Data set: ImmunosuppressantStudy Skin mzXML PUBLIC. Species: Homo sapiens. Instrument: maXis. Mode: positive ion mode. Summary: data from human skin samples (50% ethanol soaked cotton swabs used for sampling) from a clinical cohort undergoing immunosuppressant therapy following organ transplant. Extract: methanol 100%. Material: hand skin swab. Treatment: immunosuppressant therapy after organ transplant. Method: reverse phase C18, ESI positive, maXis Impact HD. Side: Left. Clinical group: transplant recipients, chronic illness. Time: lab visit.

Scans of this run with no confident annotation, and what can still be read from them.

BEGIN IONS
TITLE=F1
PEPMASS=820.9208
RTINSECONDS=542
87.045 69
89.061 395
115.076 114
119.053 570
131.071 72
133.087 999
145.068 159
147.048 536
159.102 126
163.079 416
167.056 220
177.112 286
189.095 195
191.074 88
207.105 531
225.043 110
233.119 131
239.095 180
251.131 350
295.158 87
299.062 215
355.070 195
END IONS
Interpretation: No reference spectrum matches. No formula scored well. Small ions: 131.071 C6H11O3+, 87.045 C4H7O2+.

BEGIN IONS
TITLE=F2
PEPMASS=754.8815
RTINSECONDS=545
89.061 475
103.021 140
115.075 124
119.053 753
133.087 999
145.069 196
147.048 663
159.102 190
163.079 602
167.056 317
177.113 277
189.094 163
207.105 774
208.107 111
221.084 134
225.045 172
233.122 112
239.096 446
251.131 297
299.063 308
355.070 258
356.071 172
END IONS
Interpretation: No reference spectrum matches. No formula scored well.

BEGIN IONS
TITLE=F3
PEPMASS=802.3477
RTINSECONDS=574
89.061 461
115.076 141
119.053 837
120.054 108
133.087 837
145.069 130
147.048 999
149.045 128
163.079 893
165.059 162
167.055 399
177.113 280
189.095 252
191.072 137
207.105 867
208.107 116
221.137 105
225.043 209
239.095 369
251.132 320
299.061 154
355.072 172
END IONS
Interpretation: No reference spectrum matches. No formula scored well. Small ions: 115.076 C6H11O2+.

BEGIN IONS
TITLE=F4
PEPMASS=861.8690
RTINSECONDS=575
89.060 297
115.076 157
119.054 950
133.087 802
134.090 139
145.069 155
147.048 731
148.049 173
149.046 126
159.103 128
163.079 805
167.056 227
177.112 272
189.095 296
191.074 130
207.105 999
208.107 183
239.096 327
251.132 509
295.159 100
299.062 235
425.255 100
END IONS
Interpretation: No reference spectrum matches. No formula scored well. Small ions: 115.076 C6H11O2+, 89.060 C4H9O2+.

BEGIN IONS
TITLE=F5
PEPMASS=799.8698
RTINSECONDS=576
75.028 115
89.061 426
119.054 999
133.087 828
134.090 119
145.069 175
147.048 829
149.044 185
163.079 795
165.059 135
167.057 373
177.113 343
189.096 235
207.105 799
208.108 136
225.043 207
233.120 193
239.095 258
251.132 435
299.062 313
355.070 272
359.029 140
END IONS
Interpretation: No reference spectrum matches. No formula scored well.

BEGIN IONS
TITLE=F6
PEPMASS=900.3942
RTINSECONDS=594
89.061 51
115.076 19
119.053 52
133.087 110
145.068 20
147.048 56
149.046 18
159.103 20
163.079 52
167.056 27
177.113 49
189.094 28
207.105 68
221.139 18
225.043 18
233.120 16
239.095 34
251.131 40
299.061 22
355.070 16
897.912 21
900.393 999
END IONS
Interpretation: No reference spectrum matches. No formula scored well. Small ions: 115.076 C6H11O2+, 89.061 C4H9O2+.

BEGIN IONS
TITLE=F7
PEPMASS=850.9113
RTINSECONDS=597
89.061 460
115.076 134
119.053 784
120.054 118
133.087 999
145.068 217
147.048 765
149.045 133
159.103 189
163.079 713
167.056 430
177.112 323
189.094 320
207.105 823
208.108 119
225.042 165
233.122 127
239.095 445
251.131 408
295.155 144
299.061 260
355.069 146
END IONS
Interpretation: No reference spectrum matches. No formula scored well. Small ions: 115.076 C6H11O2+.
